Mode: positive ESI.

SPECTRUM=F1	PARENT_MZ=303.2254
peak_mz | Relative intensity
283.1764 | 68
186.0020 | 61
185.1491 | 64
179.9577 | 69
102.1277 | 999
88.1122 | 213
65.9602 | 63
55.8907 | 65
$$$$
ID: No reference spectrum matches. Formula: undetermined. Observed at 1194 s. Energy setting: 21.

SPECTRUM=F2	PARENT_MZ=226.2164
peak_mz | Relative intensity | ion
226.2165 | 999 | precursor
209.1544 | 29 | 
201.0676 | 29 | 
187.9161 | 24 | 
184.1693 | 46 | C11H22NO+
166.1590 | 48 | C11H20N+
154.1590 | 41 | C10H20N+
126.1279 | 80 | C8H16N+
104.9236 | 23 | 
102.1278 | 32 | C6H16N+
101.1152 | 27 | 
100.1122 | 53 | C6H14N+
87.8654 | 25 | 
86.0964 | 47 | C5H12N+
50.0705 | 25 | 
$$$$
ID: Ion formula probably C14H28NO+. Confidence 0.84. Observed at 1194 s. Energy setting: 21.

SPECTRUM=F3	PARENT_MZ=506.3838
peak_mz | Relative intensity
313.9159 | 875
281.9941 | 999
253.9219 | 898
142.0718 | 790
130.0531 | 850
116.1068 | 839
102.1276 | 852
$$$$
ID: The ion is C30H52NO5+. This scan alone may not settle the call. Much of the strong signal is not assigned to this ion. Observed at 1194 s. Energy setting: 21.

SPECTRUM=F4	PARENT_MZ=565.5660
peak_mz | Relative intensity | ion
565.5666 | 999 | precursor
537.6625 | 25 | 
327.3376 | 179 | C20H43N2O+
310.3101 | 232 | C20H40NO+
309.3261 | 155 | C20H41N2+
299.3053 | 246 | C18H39N2O+
282.2790 | 234 | C18H36NO+
281.2954 | 102 | C18H37N2+
240.1192 | 25 | 
125.0862 | 29 | 
80.1108 | 24 | 
$$$$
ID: [M+H]+ of C36H72N2O2; probably N-[2-(hexadecanoylamino)ethyl]octadecanamide, CCCCCCCCCCCCCCCCCC(=O)NCCNC(=O)CCCCCCCCCCCCCCC or a near isomer. Confidence 0.72. Observed at 1195 s. Energy setting: 21.
Ranked candidates for C36H72N2O2 [M+H]+: N-[2-(hexadecanoylamino)ethyl]octadecanamide, CCCCCCCCCCCCCCCCCC(=O)NCCNC(=O)CCCCCCCCCCCCCCC: 0.72; not listed: 0.28

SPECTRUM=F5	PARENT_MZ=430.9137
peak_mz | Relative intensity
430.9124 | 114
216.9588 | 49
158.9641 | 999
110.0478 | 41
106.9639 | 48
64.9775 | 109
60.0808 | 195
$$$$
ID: Likely inorganic or metal-containing ion. This scan alone may not settle the call. Confidence 0.78. The spectrum may be mixed. Observed at 1195 s. Energy setting: 21.

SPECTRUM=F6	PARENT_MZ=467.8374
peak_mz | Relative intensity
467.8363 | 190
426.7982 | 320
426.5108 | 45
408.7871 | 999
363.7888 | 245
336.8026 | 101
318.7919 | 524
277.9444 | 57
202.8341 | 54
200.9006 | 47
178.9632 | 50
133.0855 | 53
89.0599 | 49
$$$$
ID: Likely inorganic or metal-containing ion. Confidence 0.80. Observed at 1195 s. Energy setting: 21.

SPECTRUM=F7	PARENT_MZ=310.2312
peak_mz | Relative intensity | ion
310.2310 | 999 | precursor
271.7613 | 11 | 
207.1854 | 390 | C13H23N2+
202.0657 | 14 | 
158.8090 | 12 | 
137.0074 | 13 | 
125.1072 | 256 | C7H13N2+
96.1045 | 13 | 
90.9767 | 13 | 
84.9425 | 12 | 
83.0854 | 14 | 
61.0656 | 12 | 
51.0375 | 12 | 
$$$$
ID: Ion formula probably C17H32N3S+. Confidence 0.56. Observed at 1196 s. Energy setting: 21.
Ranked candidates for C17H31N3S [M+H]+: N,N'-dicyclohexylthiomorpholine-4-carboximidamide, C1CCC(N=C(NC2CCCCC2)N2CCSCC2)CC1: 0.46; not listed: 0.54

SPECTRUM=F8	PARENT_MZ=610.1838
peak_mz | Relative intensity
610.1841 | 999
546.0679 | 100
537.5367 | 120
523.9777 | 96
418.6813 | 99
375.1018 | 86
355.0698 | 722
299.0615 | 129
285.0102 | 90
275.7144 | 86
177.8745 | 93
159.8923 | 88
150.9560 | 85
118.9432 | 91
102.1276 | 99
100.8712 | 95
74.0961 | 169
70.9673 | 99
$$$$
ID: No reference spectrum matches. Formula: undetermined. Observed at 1196 s. Energy setting: 21.

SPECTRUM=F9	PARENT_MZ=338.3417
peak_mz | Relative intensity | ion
338.3416 | 999 | precursor
321.3150 | 13 | C22H41O+
303.3052 | 9 | C22H39+
256.2633 | 73 | C16H34NO+
207.1845 | 7 | 
170.9485 | 5 | 
125.9361 | 6 | 
97.1013 | 9 | C7H13+
$$$$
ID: Likely formula C22H43NO ([M+H]+, ion C22H44NO+). Confidence 0.87. Observed at 1196 s. Energy setting: 21.

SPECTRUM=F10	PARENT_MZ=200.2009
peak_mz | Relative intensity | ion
200.2008 | 999 | precursor
168.1744 | 9 | 
140.1433 | 347 | C9H18N+
$$$$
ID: Likely formula C12H25NO ([M+H]+, ion C12H26NO+). Confidence 0.76. Observed at 1196 s. Energy setting: 21.

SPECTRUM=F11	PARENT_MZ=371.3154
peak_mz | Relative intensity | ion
371.3152 | 313 | precursor
357.0937 | 115 | 
356.0742 | 116 | 
355.0695 | 397 | 
333.7092 | 117 | 
325.6849 | 115 | 
259.1901 | 297 | C14H27O4+ (piece *OC(=O)CCCCC(=O)OCC(CC)CCCC)
243.0746 | 108 | 
215.9946 | 116 | 
201.0680 | 129 | 
147.0654 | 442 | C6H11O4+
129.0545 | 999 | C6H9O3+
112.9610 | 135 | 
111.0442 | 332 | C6H7O2+
101.0595 | 143 | C5H9O2+
71.0857 | 208 | C5H11+
68.0465 | 125 | 
57.0700 | 148 | C4H9+ (piece *CCCC)
$$$$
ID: Likely Di(2-ethylhexyl) adipate, CCCCC(CC)COC(=O)CCCCC(=O)OCC(CC)CCCC (C22H42O4, [M+H]+). Class: Fatty Acyls. Confidence 0.87. Observed at 1197 s. Energy setting: 21.
Ranked candidates for C22H42O4 [M+H]+: Di(2-ethylhexyl) adipate, CCCCC(CC)COC(=O)CCCCC(=O)OCC(CC)CCCC: 0.87; Dioctyl adipate, CCCCCCCCOC(=O)CCCCC(=O)OCCCCCCCC: 0.03; not listed: 0.10

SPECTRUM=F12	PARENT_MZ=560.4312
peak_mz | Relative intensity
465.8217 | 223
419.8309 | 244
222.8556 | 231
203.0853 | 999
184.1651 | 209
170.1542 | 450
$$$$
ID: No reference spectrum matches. Formula candidates: C34H58NO5+ (score 0.48, explains 47%). Observed at 1197 s. Energy setting: 21.

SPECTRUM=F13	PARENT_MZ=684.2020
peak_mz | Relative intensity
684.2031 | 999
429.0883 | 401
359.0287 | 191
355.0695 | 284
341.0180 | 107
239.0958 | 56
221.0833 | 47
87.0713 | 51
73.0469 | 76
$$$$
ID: Likely siloxane background ion. Confidence 0.95. Observed at 1198 s. Energy setting: 21.

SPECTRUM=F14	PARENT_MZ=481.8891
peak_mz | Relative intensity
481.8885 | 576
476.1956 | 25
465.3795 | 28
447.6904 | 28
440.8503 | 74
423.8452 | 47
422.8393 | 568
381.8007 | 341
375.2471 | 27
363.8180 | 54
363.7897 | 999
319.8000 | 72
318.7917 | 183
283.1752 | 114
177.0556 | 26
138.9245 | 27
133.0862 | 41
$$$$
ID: Likely inorganic or metal-containing ion. Confidence 0.80. Observed at 1199 s. Energy setting: 21.

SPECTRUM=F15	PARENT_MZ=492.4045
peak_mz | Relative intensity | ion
492.4047 | 95 | precursor
102.1277 | 999 | C6H16N+
85.1012 | 61 | C6H13+
$$$$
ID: Ion formula probably C30H54NO4+. This scan alone may not settle the call. Confidence 0.72. Observed at 1199 s. Energy setting: 21.
Ranked candidates for C30H53NO4 [M+H]+: CCCCCCNC(=O)CCC(C)C1CCC2C3C(O)CC4CC(O)CCC4(C)C3CC(O)C12C: 0.30; CCCCCCNC(=O)CCC(C)C1CCC2C3C(O)C(O)C4CC(O)CCC4(C)C3CCC12C (in silico): 0.03; not listed: 0.67

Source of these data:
Sample origin: Homo sapiens; human cytomegalovirus
Instrument: Thermo Orbitrap Exploris 240
Preparation in this study: Cells scraped in cold 50% methanol, two chloroform extractions, dried under nitrogen, resuspended in chloroform:methanol:isopropanol 1:1:1. Reversed-phase Kinetex C18 LC, Orbitrap Exploris 240, positive mode.
Time: 72 hours post infection
Treatment: HCMV infection with vehicle (water)
Material: cultured primary fibroblast cells
Method: positive mode, reversed phase C18
Strain: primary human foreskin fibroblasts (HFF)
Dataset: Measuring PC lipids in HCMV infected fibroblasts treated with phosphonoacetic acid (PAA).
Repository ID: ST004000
